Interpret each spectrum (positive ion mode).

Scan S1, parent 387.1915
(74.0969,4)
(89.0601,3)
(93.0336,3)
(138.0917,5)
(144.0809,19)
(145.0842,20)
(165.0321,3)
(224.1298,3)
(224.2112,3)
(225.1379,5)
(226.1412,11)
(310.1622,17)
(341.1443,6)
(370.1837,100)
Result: Composition C21H27N2O5+; not identified further. This scan alone may not settle the call. Some main peaks are unassigned, so the spectrum may be mixed. Retention time: 219 s.

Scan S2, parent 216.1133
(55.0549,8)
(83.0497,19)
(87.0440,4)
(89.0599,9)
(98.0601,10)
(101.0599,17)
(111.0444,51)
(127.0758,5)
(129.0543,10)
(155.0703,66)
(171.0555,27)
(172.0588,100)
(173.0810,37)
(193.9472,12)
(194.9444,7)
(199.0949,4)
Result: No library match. No confident formula. Precursor loses C2H7N to 171.0555. Low-mass fragments fit 98.0601 C5H8NO+, 83.0497 C5H7O+. Retention time: 220 s.

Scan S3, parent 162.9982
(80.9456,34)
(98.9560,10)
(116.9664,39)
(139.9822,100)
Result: Reads as inorganic or metal-containing ion. Retention time: 221 s.

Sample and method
Mass spectrometer: Q Exactive HF
Preparation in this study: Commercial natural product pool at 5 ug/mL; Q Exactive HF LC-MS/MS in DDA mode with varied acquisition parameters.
Run details: material: commercial natural products pool; method: DDA, isotope exclusion off; dose: 5 ug/mL
Data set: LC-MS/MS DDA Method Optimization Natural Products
